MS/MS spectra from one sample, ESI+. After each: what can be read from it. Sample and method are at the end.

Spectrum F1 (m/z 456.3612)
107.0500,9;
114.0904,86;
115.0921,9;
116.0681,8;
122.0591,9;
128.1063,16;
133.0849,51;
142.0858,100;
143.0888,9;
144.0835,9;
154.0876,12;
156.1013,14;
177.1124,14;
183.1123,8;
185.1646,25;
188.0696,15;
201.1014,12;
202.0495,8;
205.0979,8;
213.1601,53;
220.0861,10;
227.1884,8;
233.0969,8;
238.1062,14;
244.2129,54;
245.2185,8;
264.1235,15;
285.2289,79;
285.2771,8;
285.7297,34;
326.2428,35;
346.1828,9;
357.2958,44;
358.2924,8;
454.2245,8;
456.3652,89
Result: Fragments with one fitting formula: 116.0681 C5H10NO2+. Formula: undetermined. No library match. Retention 4.7 min.

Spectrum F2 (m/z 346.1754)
98.0592,2;
104.0520,26;
108.0801,2;
114.0543,2;
114.0906,8 [C6H12NO+];
116.0709,7 [C5H10NO2+];
118.0643,12 [C8H8N+];
118.0861,2;
126.0542,2;
129.1021,2;
130.0636,6 [C9H8N+];
131.0465,2;
132.0798,11 [C9H10N+];
142.0656,3;
142.0849,4;
143.0727,2;
144.0811,8 [C10H10N+];
145.0829,2;
146.0593,47 [C9H8NO+];
147.0633,4;
153.1020,33 [C8H13N2O+];
154.1043,3;
156.0787,2;
159.0919,28 [C10H11N2+];
160.0941,3;
170.0599,5 [C11H8NO+];
187.1058,2;
188.0706,100 [C11H10NO2+];
189.0741,9;
201.1055,29;
202.1087,2;
205.0967,9 [C11H13N2O2+];
229.1024,5;
230.1008,2;
249.1280,6;
346.1797,2
Result: Ion C18H24N3O4+, likely [M+H]+ of C18H23N3O4; structure open. (p = 0.82). Retention 4.7 min.
Candidates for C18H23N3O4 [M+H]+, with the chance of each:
  CC(=O)NC(C(=O)NC(Cc1c[nH]c2ccccc12)C(=O)O)C(C)C (in silico): 0.07
  CCCCC(=O)NCC(=O)NC(Cc1c[nH]c2ccccc12)C(=O)O (in silico): 0.06
  CCCC(=O)NC(C)C(=O)NC(Cc1c[nH]c2ccccc12)C(=O)O: 0.06
  none of these: 0.81

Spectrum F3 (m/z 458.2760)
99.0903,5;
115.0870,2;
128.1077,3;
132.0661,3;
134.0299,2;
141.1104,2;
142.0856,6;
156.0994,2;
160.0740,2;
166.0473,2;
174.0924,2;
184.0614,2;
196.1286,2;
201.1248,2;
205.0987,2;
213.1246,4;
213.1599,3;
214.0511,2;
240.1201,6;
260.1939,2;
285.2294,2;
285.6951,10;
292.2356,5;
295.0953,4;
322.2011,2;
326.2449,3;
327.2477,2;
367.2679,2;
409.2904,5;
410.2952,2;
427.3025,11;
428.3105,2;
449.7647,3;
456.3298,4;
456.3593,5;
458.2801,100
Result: Fragments with one fitting formula: 115.0870 C5H11N2O+, 99.0903 C5H11N2+. Formula: undetermined. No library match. Retention 4.8 min.

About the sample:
Organism: Photorhabdus or Xenorhabdus
Acquired on: impact
Preparation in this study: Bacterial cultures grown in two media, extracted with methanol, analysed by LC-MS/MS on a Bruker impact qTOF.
Material: bacterial culture extract
Method: Bruker impact qTOF LC-MS/MS
Extract: methanol
Data set: PhotoXeno Thai screen
Accession: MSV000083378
